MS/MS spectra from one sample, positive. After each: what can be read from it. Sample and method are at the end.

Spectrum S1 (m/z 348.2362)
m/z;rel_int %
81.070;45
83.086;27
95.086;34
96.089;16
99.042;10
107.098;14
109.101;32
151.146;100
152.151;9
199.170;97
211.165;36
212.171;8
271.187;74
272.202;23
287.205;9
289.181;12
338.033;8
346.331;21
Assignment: Ion formula probably C17H34NO6+. A better scan would help confirm this. Some main peaks are unassigned, so the spectrum may be mixed. Retention time: 5.5 min.

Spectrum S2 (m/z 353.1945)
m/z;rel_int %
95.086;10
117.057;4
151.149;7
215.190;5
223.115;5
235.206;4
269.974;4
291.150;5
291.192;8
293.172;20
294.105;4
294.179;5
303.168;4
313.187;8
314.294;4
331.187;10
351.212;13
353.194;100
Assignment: Ion formula probably C17H30NaO6+. A better scan would help confirm this. Retention time: 5.5 min.

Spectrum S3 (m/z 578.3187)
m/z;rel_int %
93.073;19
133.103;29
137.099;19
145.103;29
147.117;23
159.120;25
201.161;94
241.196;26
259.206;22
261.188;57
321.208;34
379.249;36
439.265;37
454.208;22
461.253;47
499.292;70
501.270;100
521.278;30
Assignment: Ion formula probably C27H48NO12+. A better scan would help confirm this. Retention time: 5.5 min.

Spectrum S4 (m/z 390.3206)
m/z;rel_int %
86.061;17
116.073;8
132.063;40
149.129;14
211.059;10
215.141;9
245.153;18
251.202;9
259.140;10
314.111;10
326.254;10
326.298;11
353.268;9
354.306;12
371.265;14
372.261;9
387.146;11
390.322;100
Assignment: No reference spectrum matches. Formula: undetermined. Retention time: 5.5 min.

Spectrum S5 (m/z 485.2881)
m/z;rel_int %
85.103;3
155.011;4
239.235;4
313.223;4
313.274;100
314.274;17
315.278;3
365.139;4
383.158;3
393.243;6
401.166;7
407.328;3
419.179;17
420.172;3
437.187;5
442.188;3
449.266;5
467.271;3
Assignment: Probably LPG 16:0, C22H45O9P, as [M+H]+. Retention time: 5.5 min.

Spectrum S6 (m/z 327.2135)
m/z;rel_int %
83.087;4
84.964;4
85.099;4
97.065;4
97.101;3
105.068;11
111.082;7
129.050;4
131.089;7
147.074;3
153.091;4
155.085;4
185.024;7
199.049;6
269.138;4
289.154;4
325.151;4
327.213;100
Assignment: Composition C16H32NaO5+; not identified further. This ion alone may not settle the call. Retention time: 5.5 min.

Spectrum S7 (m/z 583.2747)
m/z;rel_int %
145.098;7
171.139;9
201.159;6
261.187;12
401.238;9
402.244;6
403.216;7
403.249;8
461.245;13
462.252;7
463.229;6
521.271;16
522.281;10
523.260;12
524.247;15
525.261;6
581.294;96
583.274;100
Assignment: Ion formula probably C27H44NaO12+. A better scan would help confirm this. Retention time: 5.5 min.

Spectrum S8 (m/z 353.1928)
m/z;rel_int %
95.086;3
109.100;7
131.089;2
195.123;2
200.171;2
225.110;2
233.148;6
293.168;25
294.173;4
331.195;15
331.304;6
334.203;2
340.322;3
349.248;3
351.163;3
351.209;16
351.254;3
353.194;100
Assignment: Ion formula probably C17H30NaO6+. Retention time: 5.5 min.

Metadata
Organism: Homo sapiens
MS platform: maXis impact HD
Extract: 90% ethanol-water
Material: stool (fecal swab)
Method: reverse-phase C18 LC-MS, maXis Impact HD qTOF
Dataset: American Gut Phase 1 - Metabolomics
